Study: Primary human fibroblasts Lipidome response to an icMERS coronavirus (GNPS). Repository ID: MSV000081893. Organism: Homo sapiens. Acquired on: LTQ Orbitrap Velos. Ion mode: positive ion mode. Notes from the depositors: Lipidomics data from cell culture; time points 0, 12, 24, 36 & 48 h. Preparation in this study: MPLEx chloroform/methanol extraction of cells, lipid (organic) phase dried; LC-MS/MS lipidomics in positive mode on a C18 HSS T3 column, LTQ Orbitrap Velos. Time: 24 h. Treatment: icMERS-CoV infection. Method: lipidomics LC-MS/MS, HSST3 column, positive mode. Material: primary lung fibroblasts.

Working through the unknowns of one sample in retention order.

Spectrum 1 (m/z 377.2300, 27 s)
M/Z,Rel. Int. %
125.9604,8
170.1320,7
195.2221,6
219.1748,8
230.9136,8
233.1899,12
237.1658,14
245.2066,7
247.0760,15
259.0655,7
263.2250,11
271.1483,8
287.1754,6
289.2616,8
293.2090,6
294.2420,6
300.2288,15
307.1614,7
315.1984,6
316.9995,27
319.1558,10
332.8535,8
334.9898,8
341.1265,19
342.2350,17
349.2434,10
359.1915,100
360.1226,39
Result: Ion formula probably C20H34NaO5+. A better scan would help confirm this. Much of the strong signal is not assigned to this ion.

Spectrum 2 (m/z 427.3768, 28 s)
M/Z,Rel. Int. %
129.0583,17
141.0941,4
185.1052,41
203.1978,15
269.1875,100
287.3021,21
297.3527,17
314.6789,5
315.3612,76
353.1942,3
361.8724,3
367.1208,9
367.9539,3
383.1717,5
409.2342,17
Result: Ion formula probably C26H51O4+. A better scan would help confirm this. Much of the strong signal is not assigned to this ion.

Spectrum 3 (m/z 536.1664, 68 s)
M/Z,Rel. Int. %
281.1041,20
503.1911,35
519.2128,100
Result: Reads as siloxane background ion. A better scan would help confirm this.

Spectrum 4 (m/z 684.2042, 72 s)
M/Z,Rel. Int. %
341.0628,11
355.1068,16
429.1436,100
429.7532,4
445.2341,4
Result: Reads as siloxane background ion. A better scan would help confirm this.

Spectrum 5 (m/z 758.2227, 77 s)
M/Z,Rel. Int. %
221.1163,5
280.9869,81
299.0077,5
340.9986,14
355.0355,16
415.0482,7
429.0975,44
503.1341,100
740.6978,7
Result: Reads as siloxane background ion. A better scan would help confirm this.

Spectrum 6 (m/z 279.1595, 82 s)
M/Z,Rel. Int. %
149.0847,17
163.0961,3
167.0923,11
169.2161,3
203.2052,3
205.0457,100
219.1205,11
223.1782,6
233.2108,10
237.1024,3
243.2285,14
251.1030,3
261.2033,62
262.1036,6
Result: Ion formula probably C16H23O4+. A better scan would help confirm this. Much of the strong signal is not assigned to this ion.

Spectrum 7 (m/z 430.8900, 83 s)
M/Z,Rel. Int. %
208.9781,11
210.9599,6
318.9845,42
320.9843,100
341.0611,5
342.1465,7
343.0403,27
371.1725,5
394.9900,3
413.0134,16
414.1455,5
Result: Reads as inorganic or metal-containing ion. A better scan would help confirm this.

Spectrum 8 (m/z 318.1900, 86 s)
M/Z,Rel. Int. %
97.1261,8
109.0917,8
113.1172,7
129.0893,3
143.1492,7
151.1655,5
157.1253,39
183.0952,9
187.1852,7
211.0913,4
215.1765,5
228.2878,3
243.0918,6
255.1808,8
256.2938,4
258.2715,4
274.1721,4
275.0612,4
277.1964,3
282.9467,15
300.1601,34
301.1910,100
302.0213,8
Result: The ion is C15H28NO6+. A better scan would help confirm this.

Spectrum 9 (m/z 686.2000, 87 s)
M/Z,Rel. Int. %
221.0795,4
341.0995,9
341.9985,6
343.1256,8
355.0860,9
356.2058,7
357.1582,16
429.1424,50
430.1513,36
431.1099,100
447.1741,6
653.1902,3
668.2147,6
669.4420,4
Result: Reads as siloxane background ion. A better scan would help confirm this.

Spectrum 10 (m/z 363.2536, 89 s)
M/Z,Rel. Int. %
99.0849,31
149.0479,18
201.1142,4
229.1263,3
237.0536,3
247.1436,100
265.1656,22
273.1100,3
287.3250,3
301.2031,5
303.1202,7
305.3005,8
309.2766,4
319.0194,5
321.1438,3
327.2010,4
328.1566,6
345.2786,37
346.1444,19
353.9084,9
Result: The ion is C22H35O4+. A better scan would help confirm this. Much of the strong signal is not assigned to this ion.

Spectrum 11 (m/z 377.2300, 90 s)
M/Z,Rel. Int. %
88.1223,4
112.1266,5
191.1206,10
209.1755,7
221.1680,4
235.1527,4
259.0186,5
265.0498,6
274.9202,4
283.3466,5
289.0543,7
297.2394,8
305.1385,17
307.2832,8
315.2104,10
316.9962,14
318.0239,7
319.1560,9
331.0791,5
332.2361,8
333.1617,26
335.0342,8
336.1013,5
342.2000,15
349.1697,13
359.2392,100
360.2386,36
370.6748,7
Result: Ion formula probably C20H34NaO5+. A better scan would help confirm this. Much of the strong signal is not assigned to this ion.

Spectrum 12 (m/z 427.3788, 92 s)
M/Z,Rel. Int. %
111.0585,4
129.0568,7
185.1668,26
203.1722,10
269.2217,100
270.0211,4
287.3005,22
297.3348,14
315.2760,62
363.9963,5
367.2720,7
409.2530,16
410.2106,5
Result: Ion formula probably C26H51O4+. A better scan would help confirm this. Much of the strong signal is not assigned to this ion.

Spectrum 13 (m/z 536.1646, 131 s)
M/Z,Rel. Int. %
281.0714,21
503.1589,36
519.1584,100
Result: Reads as siloxane background ion. A better scan would help confirm this.

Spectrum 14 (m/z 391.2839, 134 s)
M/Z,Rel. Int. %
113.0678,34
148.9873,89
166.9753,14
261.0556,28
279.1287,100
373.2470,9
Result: The ion is C24H39O4+. A better scan would help confirm this. Much of the strong signal is not assigned to this ion.

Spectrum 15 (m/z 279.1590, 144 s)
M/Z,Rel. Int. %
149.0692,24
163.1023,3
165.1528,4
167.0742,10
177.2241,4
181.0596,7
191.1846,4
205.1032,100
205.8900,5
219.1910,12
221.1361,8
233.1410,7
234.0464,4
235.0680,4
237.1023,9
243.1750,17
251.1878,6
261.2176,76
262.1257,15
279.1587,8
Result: The ion is C16H23O4+. A better scan would help confirm this. Much of the strong signal is not assigned to this ion.

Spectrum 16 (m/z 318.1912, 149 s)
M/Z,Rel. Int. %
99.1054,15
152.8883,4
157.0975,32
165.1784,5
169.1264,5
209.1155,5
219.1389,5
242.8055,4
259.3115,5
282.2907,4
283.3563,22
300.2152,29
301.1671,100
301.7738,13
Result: C15H28NO6+; most likely C15H24O6 as [M+NH4]+. No structure assigned. A better scan would help confirm this.
Fragment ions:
301.1671 C15H25O6+
219.1389 C14H19O2+

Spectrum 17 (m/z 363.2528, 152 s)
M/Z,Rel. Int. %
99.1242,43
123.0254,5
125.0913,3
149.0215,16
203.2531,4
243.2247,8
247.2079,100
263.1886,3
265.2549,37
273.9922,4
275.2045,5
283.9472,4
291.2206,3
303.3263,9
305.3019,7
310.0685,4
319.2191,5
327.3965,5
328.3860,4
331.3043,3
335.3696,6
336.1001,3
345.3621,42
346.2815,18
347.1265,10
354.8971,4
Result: Ion formula probably C22H35O4+. Likely class: Benzene and substituted derivatives.
Fragment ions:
265.2549 C18H33O+
247.2079 C17H27O+

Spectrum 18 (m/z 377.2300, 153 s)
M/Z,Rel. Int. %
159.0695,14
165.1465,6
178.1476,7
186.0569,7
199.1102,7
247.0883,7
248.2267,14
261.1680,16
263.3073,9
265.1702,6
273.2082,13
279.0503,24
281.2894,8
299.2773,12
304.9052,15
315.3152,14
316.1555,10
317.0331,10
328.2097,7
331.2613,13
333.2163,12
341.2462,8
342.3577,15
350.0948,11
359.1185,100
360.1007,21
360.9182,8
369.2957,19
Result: Ion formula probably C20H34NaO5+. A better scan would help confirm this. Much of the strong signal is not assigned to this ion.

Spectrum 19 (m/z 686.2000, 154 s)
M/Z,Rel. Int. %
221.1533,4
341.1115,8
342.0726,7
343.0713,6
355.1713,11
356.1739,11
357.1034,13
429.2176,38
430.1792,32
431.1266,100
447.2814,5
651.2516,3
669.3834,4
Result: Reads as siloxane background ion. A better scan would help confirm this.
